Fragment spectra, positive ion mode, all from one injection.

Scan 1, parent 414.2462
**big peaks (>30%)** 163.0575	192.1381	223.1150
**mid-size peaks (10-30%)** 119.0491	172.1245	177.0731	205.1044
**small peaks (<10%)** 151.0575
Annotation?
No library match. Ranked ion formulas (unconfirmed): C25H36NO2S+ 0.89. If right, neutral C25H35NO2S, [M+H]+. If C25H36NO2S+: peaks explained: 223.1150 C13H19OS+, 205.1044 C13H17S+, 192.1381 C12H18NO+, 177.0731 C11H13S+, 163.0575 C10H11S+, 151.0575 C9H11S+, 119.0491 C8H7O+. Retention time: 8.0 min.

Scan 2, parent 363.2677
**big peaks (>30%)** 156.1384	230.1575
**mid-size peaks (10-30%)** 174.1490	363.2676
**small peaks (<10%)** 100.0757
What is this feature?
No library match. Ranked ion formulas (unconfirmed): C18H39N2O3S+ 0.11. Small ions: 174.1490 C9H20NO2+, 156.1384 C9H18NO+, 100.0757 C5H10NO+. Retention time: 7.6 min.

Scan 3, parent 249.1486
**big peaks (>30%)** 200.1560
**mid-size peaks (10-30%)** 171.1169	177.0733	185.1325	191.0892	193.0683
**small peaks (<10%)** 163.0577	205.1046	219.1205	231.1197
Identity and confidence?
Ion C15H21O3+, likely [M+H]+ of C15H20O3; structure open. Retention time: 7.9 min.

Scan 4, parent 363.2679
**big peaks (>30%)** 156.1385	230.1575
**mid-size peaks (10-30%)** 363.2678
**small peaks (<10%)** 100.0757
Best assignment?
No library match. Ranked ion formulas (unconfirmed): C18H39N2O3S+ 0.11. Small ions: 156.1385 C9H18NO+, 100.0757 C5H10NO+. Retention time: 7.5 min.

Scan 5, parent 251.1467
**big peaks (>30%)** 145.1012 [C11H13+]	159.1170 [C12H15+]	173.1326 [C13H17+]	201.1638 [C15H21+]	233.1539
**mid-size peaks (10-30%)** 87.0264 [C4H7S+]	95.0856 [C7H11+]	99.0441	105.0699 [C8H9+]	107.0856 [C8H11+]	119.0856 [C9H11+]	121.1012	123.0805	131.0856 [C10H11+]	133.1013 [C10H13+]	135.0805 [C9H11O+]	137.0598	147.1169 [C11H15+]	161.1325 [C12H17+]	175.1118 [C12H15O+]	187.1482 [C14H19+]	189.1638 [C14H21+]	202.1717 [C15H22+•]	203.1796 [C15H23+]	215.1432 [C15H19O+]	251.1462 [C15H23OS+ precursor]
**small peaks (<10%)** 157.1013 [C12H13+]	191.1431 [C13H19O+]
Annotation?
Best ion formula, uncertain: C15H23OS+. Another ion of the same compound would help confirm this. Retention time: 7.8 min.

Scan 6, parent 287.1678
**big peaks (>30%)** 109.1013 [C8H13+]	127.1118 [C8H15O+]	269.1570 [C15H25O2S+]	287.1680 [C15H27O3S+ precursor]
**mid-size peaks (10-30%)** 81.0702 [C6H9+]	95.0856 [C7H11+]	97.0649 [C6H9O+]	99.0264 [C5H7S+]	107.0856 [C8H11+]	121.1012	123.1169 [C9H15+]	125.0421 [C7H9S+]	145.1013 [C11H13+]	147.1169 [C11H15+]	149.1327 [C11H17+]	163.1119 [C11H15O+]	167.1433 [C11H19O+]	175.1483 [C13H19+]	201.1639 [C15H21+]
**small peaks (<10%)** 93.0700 [C7H9+]	119.0855 [C9H11+]	133.1012 [C10H13+]	135.1169 [C10H15+]	159.1170 [C12H15+]	165.1275 [C11H17O+]	173.1328 [C13H17+]	251.1458 [C15H23OS+]	252.1679
What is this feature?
Best ion formula, uncertain: C15H27O3S+. A better scan would help confirm this. Retention time: 7.5 min.

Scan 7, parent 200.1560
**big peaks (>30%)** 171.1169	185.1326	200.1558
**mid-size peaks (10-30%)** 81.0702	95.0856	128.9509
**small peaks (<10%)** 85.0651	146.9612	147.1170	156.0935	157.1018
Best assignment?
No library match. No formula scored well. Small ions: 171.1169 C13H15+, 147.1170 C11H15+. Retention time: 7.9 min.

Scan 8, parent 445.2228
**big peaks (>30%)** 163.0577 [C10H11S+]	223.1153 [C13H19OS+]
**mid-size peaks (10-30%)** 172.1247 [C13H16+•]	177.0733 [C11H13S+]	205.1047 [C13H17S+]
**small peaks (<10%)** 151.0577 [C9H11S+]
Annotation?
Best ion formula, uncertain: C26H37O2S2+. Retention time: 8.0 min.

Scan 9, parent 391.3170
**big peaks (>30%)** 149.0236	156.1385 [C9H18NO+]	174.1491 [C9H20NO2+]	391.3171 [C20H43N2O5+ precursor]
**mid-size peaks (10-30%)** 98.0965 [C6H12N+]	200.1647 [C11H22NO2+]
**small peaks (<10%)** 114.0916 [C6H12NO+]	116.1071 [C6H14NO+]
Best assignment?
Ion C20H43N2O5+, likely [M+H]+ of C20H42N2O5; structure open. Retention time: 7.5 min.

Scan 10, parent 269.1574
**big peaks (>30%)** 125.0962 [C8H13O+]
**mid-size peaks (10-30%)** 159.1170 [C12H15+]	201.1639 [C15H21+]	269.1569 [C15H25O2S+ precursor]
**small peaks (<10%)** 95.0855 [C7H11+]	107.0856 [C8H11+]	109.1012 [C8H13+]	113.0961 [C7H13O+]	119.0856 [C9H11+]	121.1012	133.1012 [C10H13+]	135.1168 [C10H15+]	139.0753 [C8H11O2+]	145.1013 [C11H13+]	147.1169 [C11H15+]	149.0963 [C10H13O+]	161.1325 [C12H17+]	173.1326 [C13H17+]	219.1745 [C15H23O+]	233.1546 [C15H21O2+]	251.1460 [C15H23OS+]	251.1649
What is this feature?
Ion C15H25O2S+, likely [M+H]+ of C15H24O2S; structure open. Retention time: 7.8 min.

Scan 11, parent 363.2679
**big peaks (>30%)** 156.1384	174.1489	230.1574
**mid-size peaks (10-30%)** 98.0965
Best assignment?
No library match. Ranked ion formulas (unconfirmed): C18H39N2O3S+ 0.14. Small ions: 174.1489 C9H20NO2+, 156.1384 C9H18NO+, 98.0965 C6H12N+. Retention time: 7.8 min.

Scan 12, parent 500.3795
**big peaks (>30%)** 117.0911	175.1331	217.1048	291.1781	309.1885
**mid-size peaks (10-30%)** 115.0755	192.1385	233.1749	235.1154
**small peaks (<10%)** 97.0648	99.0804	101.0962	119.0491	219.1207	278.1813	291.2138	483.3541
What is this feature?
Best ion formula, uncertain: C24H54NO9+. Retention time: 8.0 min.

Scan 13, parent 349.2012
**big peaks (>30%)** 93.0700 [C7H9+]	99.0441 [C5H7O2+]	107.0856 [C8H11+]	109.0649 [C7H9O+]	121.1013	123.0805	133.1013 [C10H13+]	135.0806 [C9H11O+]	145.1014 [C11H13+]	149.0961 [C10H13O+]	157.1012 [C12H13+]	159.1169 [C12H15+]	187.1481 [C14H19+]	295.1699 [C20H23O2+]	313.1806 [C20H25O3+]	331.1916 [C20H27O4+]	349.2030 [C20H29O5+ precursor]
**mid-size peaks (10-30%)** 95.0856 [C7H11+]	105.0700 [C8H9+]	119.0856 [C9H11+]	147.1171 [C11H15+]	161.0961 [C11H13O+]	165.0912 [C10H13O2+]	173.0961 [C12H13O+]	175.1120 [C12H15O+]	187.1121 [C13H15O+]	255.1376 [C17H19O2+]	287.1647 [C18H23O3+]
Which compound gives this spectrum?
Ion formula C20H29O5+; adduct and structure open. A better scan would help confirm this. Retention time: 7.9 min.

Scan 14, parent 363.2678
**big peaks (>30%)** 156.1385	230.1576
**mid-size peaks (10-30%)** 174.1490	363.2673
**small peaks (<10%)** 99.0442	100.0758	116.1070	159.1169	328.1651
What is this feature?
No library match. No formula scored well. Small ions: 174.1490 C9H20NO2+, 156.1385 C9H18NO+, 100.0758 C5H10NO+. Retention time: 7.7 min.

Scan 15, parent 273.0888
**big peaks (>30%)** 175.0156 [C6H8O4P+]	187.0156 [C7H8O4P+]	215.0469 [C9H12O4P+]
**mid-size peaks (10-30%)** 117.0699 [C9H9+]	135.1169 [C10H15+]	237.1851
**small peaks (<10%)** 95.0856 [C7H11+]	98.9842 [H4O4P+]	107.0492 [C7H7O+]	107.0856 [C8H11+]	115.0542 [C9H7+]	121.1012	123.1168 [C9H15+]	159.1169	181.1223 [C11H17O2+]	205.0262 [C7H10O5P+]	205.1953	219.1745	255.1163	255.1774
Annotation?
Best ion formula, uncertain: C12H18O5P+. A better scan would help confirm this. Retention time: 7.5 min.

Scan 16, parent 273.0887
**big peaks (>30%)** 135.1168 [C10H15+]	163.0755 [C10H11O2+]	175.0156 [C6H8O4P+]	191.1067 [C12H15O2+]	215.0469 [C9H12O4P+]
**mid-size peaks (10-30%)** 99.0805 [C6H11O+]	121.1012	123.0804	145.0649 [C10H9O+]	173.0962 [C12H13O+]	187.0155 [C7H8O4P+]	189.0910 [C12H13O2+]	215.1065	237.1851	255.1380
**small peaks (<10%)** 85.0649 [C5H9O+]	95.0492 [C6H7O+]	95.0856 [C7H11+]	107.0855 [C8H11+]	117.0699 [C9H9+]	123.1168 [C9H15+]	159.1170	181.1223 [C11H17O2+]	201.1638	203.1067	219.1744	231.1381	255.1773
What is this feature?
Best ion formula, uncertain: C12H18O5P+. A better scan would help confirm this. Retention time: 7.7 min.

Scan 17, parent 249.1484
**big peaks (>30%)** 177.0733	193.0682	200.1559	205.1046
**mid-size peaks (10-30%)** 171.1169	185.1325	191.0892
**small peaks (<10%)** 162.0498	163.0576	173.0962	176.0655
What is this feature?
Ion formula C15H21O3+; adduct and structure open. A better scan would help confirm this. Much of the strong signal is not assigned to this ion. Retention time: 8.2 min.

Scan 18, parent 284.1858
**big peaks (>30%)** 163.0755	249.1489 [C15H21O3+]	267.1597 [C15H23O4+]
**mid-size peaks (10-30%)** 99.0441 [C5H7O2+]	105.0336 [C7H5O+]	121.1012	139.0754 [C8H11O2+]	183.1018 [C10H15O3+]	189.1278 [C13H17O+]	203.1434 [C14H19O+]	207.1381 [C13H19O2+]	221.1537 [C14H21O2+]	231.1382 [C15H19O2+]
**small peaks (<10%)** 81.0700 [C6H9+]	95.0492 [C6H7O+]	95.0857 [C7H11+]	107.0856 [C8H11+]	109.1012 [C8H13+]	111.0805 [C7H11O+]	117.0912 [C6H13O2+]	123.0805	133.1012 [C10H13+]	149.0965 [C10H13O+]	165.0914 [C10H13O2+]	191.1068 [C12H15O2+]	239.1281 [C13H19O4+]	248.1731	266.1854
Identity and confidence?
Ion C15H26NO4+, likely [M+NH4]+ of C15H22O4; structure open. Retention time: 7.6 min.

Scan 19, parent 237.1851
**big peaks (>30%)** 107.0856 [C8H11+]	109.0649 [C7H9O+]	121.1012	133.1013 [C10H13+]	135.1169 [C10H15+]	159.1171 [C12H15+]	191.1432 [C13H19O+]	219.1385	219.1740 [C15H23O+]	237.1857 [C15H25O2+ precursor]
**mid-size peaks (10-30%)** 81.0701 [C6H9+]	93.0700 [C7H9+]	95.0492 [C6H7O+]	95.0856 [C7H11+]	97.0649 [C6H9O+]	99.0441 [C5H7O2+]	105.0700 [C8H9+]	109.1013 [C8H13+]	111.0805 [C7H11O+]	119.0856 [C9H11+]	123.1168 [C9H15+]	147.1170 [C11H15+]	161.0963	163.1118 [C11H15O+]	165.1275 [C11H17O+]	173.1327 [C13H17+]	177.1275 [C12H17O+]	181.1223 [C11H17O2+]
Identity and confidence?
Ion C15H25O2+, likely [M+H]+ of C15H24O2; structure open. Retention time: 7.5 min.

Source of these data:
Source given for the study: environmental samples
Mass spectrometer: Q Exactive
Study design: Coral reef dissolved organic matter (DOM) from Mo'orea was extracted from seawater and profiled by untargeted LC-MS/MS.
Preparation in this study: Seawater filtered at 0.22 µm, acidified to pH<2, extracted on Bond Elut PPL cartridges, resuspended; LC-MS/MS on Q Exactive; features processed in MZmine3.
Run details: material: seawater DOM (PPL extract); setting: coral reef, Mo'orea; method: Q Exactive LC-MS/MS, PPL extract
Title: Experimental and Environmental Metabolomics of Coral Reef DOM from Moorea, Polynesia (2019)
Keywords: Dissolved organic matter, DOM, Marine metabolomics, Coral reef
